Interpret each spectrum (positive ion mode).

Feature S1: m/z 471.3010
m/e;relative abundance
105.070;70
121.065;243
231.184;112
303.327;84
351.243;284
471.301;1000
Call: Low-mass fragments fit 121.065 C8H9O+, 105.070 C8H9+. No confident formula. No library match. Retention time: 249 s.

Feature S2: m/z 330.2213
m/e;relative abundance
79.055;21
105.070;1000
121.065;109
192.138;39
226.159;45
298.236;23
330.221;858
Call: Ion formula probably C24H28N+. (p = 0.82). Retention time: 251 s.
Peak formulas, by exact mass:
  105.070: C8H9+
  330.221: C24H28N+ (precursor)

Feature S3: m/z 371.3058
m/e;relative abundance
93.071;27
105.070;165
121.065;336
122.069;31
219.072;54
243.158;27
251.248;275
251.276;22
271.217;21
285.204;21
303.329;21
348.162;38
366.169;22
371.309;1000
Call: Ion formula probably C24H39N2O+. (p = 0.68). Retention time: 252 s.
Peak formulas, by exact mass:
  93.071: C7H9+
  105.070: C8H9+
  121.065: C8H9O+
  251.248: C16H31N2+
  271.217: C18H27N2+
  371.309: C24H39N2O+ (precursor)

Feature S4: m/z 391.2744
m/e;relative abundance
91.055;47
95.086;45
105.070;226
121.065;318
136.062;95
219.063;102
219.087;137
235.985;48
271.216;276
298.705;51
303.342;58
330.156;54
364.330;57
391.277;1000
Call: Low-mass fragments fit 136.062 C5H6N5+, 121.065 C8H9O+, 105.070 C8H9+, 95.086 C7H11+. No confident formula. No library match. Retention time: 252 s.

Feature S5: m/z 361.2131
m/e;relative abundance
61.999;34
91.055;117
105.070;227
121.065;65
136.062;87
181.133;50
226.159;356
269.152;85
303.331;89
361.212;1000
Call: Low-mass fragments fit 136.062 C5H6N5+, 105.070 C8H9+, 91.055 C7H7+. Ranked ion formulas (unconfirmed): C21H25N6+ (75% of fragment height). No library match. Retention time: 257 s.

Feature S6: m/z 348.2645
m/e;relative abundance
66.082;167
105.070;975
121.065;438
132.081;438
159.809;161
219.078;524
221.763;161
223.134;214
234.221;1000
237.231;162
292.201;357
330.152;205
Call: Likely formula C20H33N3O2 ([M+H]+, ion C20H34N3O2+). Retention time: 265 s.

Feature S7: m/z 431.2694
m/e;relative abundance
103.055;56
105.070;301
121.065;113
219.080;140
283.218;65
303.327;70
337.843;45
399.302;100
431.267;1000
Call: Low-mass fragments fit 121.065 C8H9O+, 105.070 C8H9+, 103.055 C8H7+. No confident formula. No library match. Retention time: 268 s.

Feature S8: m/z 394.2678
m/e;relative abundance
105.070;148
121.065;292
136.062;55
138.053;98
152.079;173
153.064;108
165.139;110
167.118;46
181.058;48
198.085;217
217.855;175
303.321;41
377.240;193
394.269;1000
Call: Likely formula C19H37N3O4 ([M+Na]+, ion C19H37N3NaO4+). (p = 0.76). Retention time: 271 s.
Peak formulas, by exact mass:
  105.070: C8H9+
  121.065: C8H9O+
  136.062: C4H10NO4+
  138.053: C5H9NNaO2+
  152.079: C5H11N3NaO+
  153.064: C5H10N2NaO2+
  165.139: C10H17N2+
  167.118: C9H15N2O+
  181.058: C6H10N2NaO3+
  198.085: C6H13N3NaO3+
  394.269: C19H37N3NaO4+ (precursor)

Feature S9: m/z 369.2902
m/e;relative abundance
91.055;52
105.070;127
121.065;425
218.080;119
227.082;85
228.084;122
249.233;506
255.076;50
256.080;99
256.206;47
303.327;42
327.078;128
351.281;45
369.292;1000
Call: Ion formula probably C24H37N2O+. (p = 0.64). Retention time: 272 s.
Peak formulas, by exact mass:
  91.055: C7H7+
  105.070: C8H9+
  121.065: C8H9O+
  249.233: C16H29N2+
  256.206: C18H26N+
  351.281: C24H35N2+ loss of H2O
  369.292: C24H37N2O+ (precursor)

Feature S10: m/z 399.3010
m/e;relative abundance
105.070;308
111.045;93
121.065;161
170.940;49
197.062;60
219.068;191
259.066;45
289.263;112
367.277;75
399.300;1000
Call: Ion formula probably C25H39N2O2+. This ion alone may not settle the call. (p = 0.70). Retention time: 272 s.
Peak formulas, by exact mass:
  105.070: C8H9+
  111.045: C6H7O2+
  121.065: C8H9O+
  399.300: C25H39N2O2+ (precursor)

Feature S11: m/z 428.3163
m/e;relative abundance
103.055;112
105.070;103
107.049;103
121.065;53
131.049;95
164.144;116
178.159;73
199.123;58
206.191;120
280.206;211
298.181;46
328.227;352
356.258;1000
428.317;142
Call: The ion is C27H42NO3+. Retention time: 275 s.

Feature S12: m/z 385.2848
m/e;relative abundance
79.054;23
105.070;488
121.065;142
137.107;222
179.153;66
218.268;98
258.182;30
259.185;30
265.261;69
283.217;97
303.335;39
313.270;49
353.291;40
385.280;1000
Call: Low-mass fragments fit 121.065 C8H9O+, 105.070 C8H9+. No confident formula. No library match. Retention time: 278 s.

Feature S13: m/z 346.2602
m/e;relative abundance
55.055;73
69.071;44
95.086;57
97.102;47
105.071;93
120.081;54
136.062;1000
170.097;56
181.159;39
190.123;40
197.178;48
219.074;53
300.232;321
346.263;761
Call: Low-mass fragments fit 136.062 C5H6N5+, 120.081 C8H10N+, 105.071 C8H9+, 95.086 C7H11+. Ranked ion formulas (unconfirmed): C19H32N5O+ (80% of fragment height). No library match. Retention time: 279 s.

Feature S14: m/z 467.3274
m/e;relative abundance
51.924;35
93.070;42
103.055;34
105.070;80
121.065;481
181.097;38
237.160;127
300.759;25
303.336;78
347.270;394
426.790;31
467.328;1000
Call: Low-mass fragments fit 121.065 C8H9O+, 105.070 C8H9+, 103.055 C8H7+, 93.070 C7H9+. Ranked ion formulas (unconfirmed): C29H43N2O3+ (76% of fragment height). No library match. Retention time: 280 s.

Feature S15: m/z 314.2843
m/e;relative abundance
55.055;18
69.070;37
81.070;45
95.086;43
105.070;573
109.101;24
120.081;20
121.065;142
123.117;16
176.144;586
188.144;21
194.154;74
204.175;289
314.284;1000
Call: Ion formula probably C22H36N+. (p = 0.83). Retention time: 283 s.
Peak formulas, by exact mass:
  69.070: C5H9+
  81.070: C6H9+
  95.086: C7H11+
  105.070: C8H9+
  109.101: C8H13+
  176.144: C12H18N+
  204.175: C14H22N+
  314.284: C22H36N+ (precursor)

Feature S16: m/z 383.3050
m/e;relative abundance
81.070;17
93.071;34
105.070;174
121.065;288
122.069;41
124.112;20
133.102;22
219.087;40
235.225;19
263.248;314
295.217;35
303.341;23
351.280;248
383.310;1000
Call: Precursor loses CH4O to 351.280. Ranked ion formulas (unconfirmed): C25H39N2O+ (76% of fragment height). The first would be C25H38N2O as [M+H]+. If C25H39N2O+: assigned ions: 351.280 C24H35N2+, 295.217 C20H27N2+, 263.248 C17H31N2+, 133.102 C10H13+, 124.112 C8H14N+, 121.065 C8H9O+, 105.070 C8H9+, 93.071 C7H9+, 81.070 C6H9+. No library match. Retention time: 283 s.

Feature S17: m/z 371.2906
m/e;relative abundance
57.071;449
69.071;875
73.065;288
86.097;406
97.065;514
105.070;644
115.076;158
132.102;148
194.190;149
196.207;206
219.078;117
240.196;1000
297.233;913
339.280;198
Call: Likely formula C20H38N2O4 ([M+H]+, ion C20H39N2O4+). (p = 0.86). Retention time: 283 s.
Peak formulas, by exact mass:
  57.071: C4H9+
  69.071: C5H9+
  73.065: C4H9O+
  86.097: C5H12N+
  97.065: C6H9O+
  105.070: C8H9+
  115.076: C6H11O2+
  132.102: C6H14NO2+
  194.190: C13H24N+
  196.207: C13H26N+
  240.196: C14H26NO2+

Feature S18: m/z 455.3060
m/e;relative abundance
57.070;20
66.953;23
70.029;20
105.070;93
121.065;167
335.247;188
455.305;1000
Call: Likely formula C31H38N2O ([M+H]+, ion C31H39N2O+). (p = 0.95). Retention time: 284 s.
Possible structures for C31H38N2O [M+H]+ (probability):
  Ezlopitant, COc1ccc(C(C)C)cc1CNC1C2CCN(CC2)C1C(c1ccccc1)c1ccccc1 45%
  other 55%
Peak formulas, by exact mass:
  57.070: C4H9+
  70.029: C3H4NO+
  105.070: C8H9+
  121.065: C8H9O+
  455.305: C31H39N2O+ (precursor)

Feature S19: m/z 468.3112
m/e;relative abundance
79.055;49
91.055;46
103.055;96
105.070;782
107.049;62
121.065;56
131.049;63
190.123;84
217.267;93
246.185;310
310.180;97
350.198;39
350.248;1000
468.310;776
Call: Ion formula probably C29H42NO4+. (p = 0.64). Retention time: 285 s.
Peak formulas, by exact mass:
  79.055: C6H7+
  91.055: C7H7+
  103.055: C8H7+
  105.070: C8H9+
  107.049: C7H7O+
  121.065: C8H9O+
  131.049: C9H7O+
  190.123: C12H16NO+
  246.185: C16H24NO+
  310.180: C20H24NO2+
  350.248: C24H32NO+
  468.310: C29H42NO4+ (precursor)

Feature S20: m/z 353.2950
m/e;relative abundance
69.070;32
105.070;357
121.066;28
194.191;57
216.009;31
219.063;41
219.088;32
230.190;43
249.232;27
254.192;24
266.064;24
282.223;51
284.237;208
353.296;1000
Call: Ion formula probably C24H37N2+. (p = 0.67). Retention time: 288 s.
Peak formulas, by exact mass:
  69.070: C5H9+
  105.070: C8H9+
  194.191: C13H24N+
  230.190: C16H24N+
  249.232: C16H29N2+
  254.192: C18H24N+ loss of C6H13N
  282.223: C20H28N+ loss of C4H9N
  284.237: C20H30N+ loss of C4H7N
  353.296: C24H37N2+ (precursor)

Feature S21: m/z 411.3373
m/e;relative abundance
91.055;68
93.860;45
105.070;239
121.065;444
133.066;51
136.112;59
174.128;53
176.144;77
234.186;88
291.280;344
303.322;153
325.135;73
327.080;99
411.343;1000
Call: Ranked ion formulas (unconfirmed): C27H43N2O+ (60% of fragment height). The first would be C27H42N2O as [M+H]+. If C27H43N2O+: fragment formulas: 291.280 C19H35N2+, 234.186 C15H24NO+, 176.144 C12H18N+, 174.128 C12H16N+, 136.112 C9H14N+, 121.065 C8H9O+, 105.070 C8H9+, 91.055 C7H7+. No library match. Retention time: 288 s.

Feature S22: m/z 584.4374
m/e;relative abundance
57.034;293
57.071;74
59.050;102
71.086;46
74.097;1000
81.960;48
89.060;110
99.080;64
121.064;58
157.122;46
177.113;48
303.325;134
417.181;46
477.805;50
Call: Ion formula probably C29H62NO10+. This spectrum alone may not be enough to confirm it. (p = 0.67). Retention time: 289 s.
Peak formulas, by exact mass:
  57.034: C3H5O+
  57.071: C4H9+
  59.050: C3H7O+
  71.086: C5H11+
  89.060: C4H9O2+
  99.080: C6H11O+
  121.064: C8H9O+
  177.113: C8H17O4+

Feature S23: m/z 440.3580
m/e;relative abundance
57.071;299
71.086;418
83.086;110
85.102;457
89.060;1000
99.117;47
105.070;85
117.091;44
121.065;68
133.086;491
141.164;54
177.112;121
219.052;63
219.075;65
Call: [M+NH4]+ of C22H46O7; a weak lead is CCCCCCCCCCOCCOCCOCCOCCOCCOCCO or something close to it. Class: Organooxygen compounds. (p = 0.62). Retention time: 294 s.
Possible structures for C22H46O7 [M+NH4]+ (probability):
  CCCCCCCCCCOCCOCCOCCOCCOCCOCCO 62%
  CC(C)CCCCCCCOCCOCCOCCOCCOCCOCCO 6%
  other 32%
Peak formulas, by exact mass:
  57.071: C4H9+
  71.086: C5H11+
  83.086: C6H11+
  85.102: C6H13+
  89.060: C4H9O2+
  99.117: C7H15+
  105.070: C8H9+
  117.091: C6H13O2+
  121.065: C8H9O+
  133.086: C6H13O3+
  141.164: C10H21+
  177.112: C8H17O4+

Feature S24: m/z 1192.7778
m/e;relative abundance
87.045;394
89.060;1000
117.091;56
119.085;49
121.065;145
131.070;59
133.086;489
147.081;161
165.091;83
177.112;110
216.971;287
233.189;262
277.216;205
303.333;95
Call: Low-mass fragments fit 133.086 C6H13O3+, 121.065 C8H9O+, 89.060 C4H9O2+, 87.045 C4H7O2+. No confident formula. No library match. Retention time: 297 s.

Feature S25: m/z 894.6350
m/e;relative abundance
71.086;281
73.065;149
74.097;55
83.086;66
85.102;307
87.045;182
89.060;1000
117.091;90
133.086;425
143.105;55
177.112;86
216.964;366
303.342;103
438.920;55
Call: Likely formula C43H88O17 ([M+NH4]+, ion C43H92NO17+). (p = 0.74). Retention time: 299 s.
Possible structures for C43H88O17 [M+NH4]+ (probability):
  CCCCCCCCCCCOCCOCCOCCOCCOCCOCCOCCOCCOCCOCCOCCOCCOCCOCCOCCOCCO 38%
  other 62%
Peak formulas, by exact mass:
  71.086: C5H11+
  73.065: C4H9O+
  83.086: C6H11+
  85.102: C6H13+
  87.045: C4H7O2+
  89.060: C4H9O2+
  117.091: C6H13O2+
  133.086: C6H13O3+
  177.112: C8H17O4+

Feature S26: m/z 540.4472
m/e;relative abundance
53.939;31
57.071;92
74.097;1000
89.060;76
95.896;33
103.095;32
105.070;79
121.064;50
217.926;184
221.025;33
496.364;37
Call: Ion formula probably C28H62NO8+. This spectrum alone may not be enough to confirm it. (p = 0.69). Retention time: 301 s.
Peak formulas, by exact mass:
  57.071: C4H9+
  105.070: C8H9+
  121.064: C8H9O+

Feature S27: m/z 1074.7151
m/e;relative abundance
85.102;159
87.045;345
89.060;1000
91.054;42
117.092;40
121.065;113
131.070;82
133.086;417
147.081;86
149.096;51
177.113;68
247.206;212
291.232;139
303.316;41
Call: Low-mass fragments fit 149.096 C10H13O+, 133.086 C6H13O3+, 131.070 C6H11O3+, 121.065 C8H9O+, 89.060 C4H9O2+, 87.045 C4H7O2+, 85.102 C6H13+. No confident formula. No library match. Retention time: 306 s.

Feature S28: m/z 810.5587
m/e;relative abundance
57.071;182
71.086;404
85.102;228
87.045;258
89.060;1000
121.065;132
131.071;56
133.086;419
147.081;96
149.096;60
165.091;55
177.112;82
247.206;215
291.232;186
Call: [M+NH4]+ of C41H76O14; a weak lead is CCCCCCCCCc1ccc(OCCOCCOCCOCCOCCOCCOCCOCCOCCOCCOCCOCCOCCO)cc1 or something close to it. (p = 0.52). Retention time: 310 s.
Possible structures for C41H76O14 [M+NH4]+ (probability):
  CCCCCCCCCc1ccc(OCCOCCOCCOCCOCCOCCOCCOCCOCCOCCOCCOCCOCCO)cc1 23%
  CCCCCCC(C)(C)c1ccc(OCCOCCOCCOCCOCCOCCOCCOCCOCCOCCOCCOCCOCCO)cc1 5%
  CCC(C)CCC(CC)c1ccc(OCCOCCOCCOCCOCCOCCOCCOCCOCCOCCOCCOCCOCCO)cc1 5%
  CCCCCC(C)(CC)c1ccc(OCCOCCOCCOCCOCCOCCOCCOCCOCCOCCOCCOCCOCCO)cc1 3%
  other 64%
Peak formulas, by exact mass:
  57.071: C4H9+
  71.086: C5H11+
  85.102: C6H13+
  87.045: C4H7O2+
  89.060: C4H9O2+
  121.065: C8H9O+
  131.071: C6H11O3+
  133.086: C6H13O3+
  147.081: C10H11O+
  149.096: C10H13O+
  165.091: C10H13O2+
  177.112: C8H17O4+
  247.206: C17H27O+
  291.232: C19H31O2+

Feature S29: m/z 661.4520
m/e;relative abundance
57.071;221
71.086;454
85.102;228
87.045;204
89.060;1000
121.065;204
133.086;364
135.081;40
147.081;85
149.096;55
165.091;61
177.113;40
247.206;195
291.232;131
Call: [M+H]+ of C35H64O11; a weak lead is CCCCCCCCCc1ccc(OCCOCCOCCOCCOCCOCCOCCOCCOCCOCCO)cc1 or something close to it. Class: Phenol ethers. (p = 0.52). Retention time: 311 s.
Possible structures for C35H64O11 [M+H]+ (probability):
  CCCCCCCCCc1ccc(OCCOCCOCCOCCOCCOCCOCCOCCOCCOCCO)cc1 41%
  CCCCCCCCCc1ccccc1OCCOCCOCCOCCOCCOCCOCCOCCOCCOCCO 4%
  other 55%
Peak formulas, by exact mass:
  57.071: C4H9+
  71.086: C5H11+
  85.102: C6H13+
  87.045: C4H7O2+
  89.060: C4H9O2+
  121.065: C8H9O+
  133.086: C6H13O3+
  147.081: C10H11O+
  149.096: C10H13O+
  165.091: C10H13O2+
  177.113: C8H17O4+
  247.206: C17H27O+
  291.232: C19H31O2+

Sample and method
Source: Staphylococcus
Acquired on: Q Exactive HF
Preparation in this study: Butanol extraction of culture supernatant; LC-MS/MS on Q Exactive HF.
Sample metadata: medium: BHI
Project: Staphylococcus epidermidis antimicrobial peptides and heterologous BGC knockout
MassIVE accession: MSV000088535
